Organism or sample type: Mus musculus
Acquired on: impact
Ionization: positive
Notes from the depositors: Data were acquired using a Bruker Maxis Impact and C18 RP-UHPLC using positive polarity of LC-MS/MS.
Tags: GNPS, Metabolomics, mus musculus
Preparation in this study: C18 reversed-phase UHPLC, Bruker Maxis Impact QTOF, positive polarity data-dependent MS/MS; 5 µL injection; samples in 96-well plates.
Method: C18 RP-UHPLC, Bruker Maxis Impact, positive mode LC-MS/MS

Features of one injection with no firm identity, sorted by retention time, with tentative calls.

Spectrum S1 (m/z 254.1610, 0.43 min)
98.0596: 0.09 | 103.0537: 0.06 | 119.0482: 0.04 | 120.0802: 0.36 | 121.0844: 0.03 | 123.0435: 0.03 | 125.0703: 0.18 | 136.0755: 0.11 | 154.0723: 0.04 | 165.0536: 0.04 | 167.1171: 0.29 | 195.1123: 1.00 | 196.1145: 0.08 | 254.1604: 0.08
[M+H]+ of C11H19N5O2; a weak lead is Verpacamide A, NC(N)=NCCCC1NC(=O)C2CCCN2C1=O or something close to it. Likely class: Carboxylic acids and derivatives.
Annotated peaks: m/z 98.0596 C5H8NO+; m/z 103.0537 C8H7+; m/z 120.0802 C8H10N+; m/z 125.0703 C6H9N2O+; m/z 136.0755 C8H10NO+; m/z 167.1171 C9H15N2O+; m/z 195.1123 C10H15N2O2+; m/z 254.1604 precursor
Chance of each structure for C11H19N5O2 [M+H]+: Verpacamide A, NC(N)=NCCCC1NC(=O)C2CCCN2C1=O (0.70); something else (0.30)

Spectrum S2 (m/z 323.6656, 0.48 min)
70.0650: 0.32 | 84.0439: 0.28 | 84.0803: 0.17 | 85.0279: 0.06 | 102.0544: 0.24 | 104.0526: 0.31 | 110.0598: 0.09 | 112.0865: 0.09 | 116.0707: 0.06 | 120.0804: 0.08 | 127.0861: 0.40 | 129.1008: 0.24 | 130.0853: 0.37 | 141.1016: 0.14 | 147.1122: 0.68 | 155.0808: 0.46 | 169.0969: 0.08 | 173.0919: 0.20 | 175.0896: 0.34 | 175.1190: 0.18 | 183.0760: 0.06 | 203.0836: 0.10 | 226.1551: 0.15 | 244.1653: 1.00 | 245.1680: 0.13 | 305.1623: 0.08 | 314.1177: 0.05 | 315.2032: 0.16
Low-mass fragments fit 116.0707 C5H10NO2+, 102.0544 C4H8NO2+, 84.0803 C5H10N+, 70.0650 C4H8N+. Formula: undetermined. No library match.

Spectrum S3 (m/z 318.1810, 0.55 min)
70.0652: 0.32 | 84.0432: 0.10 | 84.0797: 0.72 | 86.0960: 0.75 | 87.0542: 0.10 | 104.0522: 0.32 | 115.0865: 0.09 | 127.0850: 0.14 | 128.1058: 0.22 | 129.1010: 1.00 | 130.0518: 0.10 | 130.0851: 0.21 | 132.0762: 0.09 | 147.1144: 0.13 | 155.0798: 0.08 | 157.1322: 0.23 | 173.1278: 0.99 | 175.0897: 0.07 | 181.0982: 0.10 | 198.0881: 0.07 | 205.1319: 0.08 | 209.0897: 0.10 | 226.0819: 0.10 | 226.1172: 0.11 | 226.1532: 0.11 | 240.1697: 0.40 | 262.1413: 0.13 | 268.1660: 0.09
Low-mass fragments fit 115.0865 C5H11N2O+, 87.0542 C3H7N2O+, 86.0960 C5H12N+, 84.0797 C5H10N+, 70.0652 C4H8N+. Formula: undetermined. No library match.
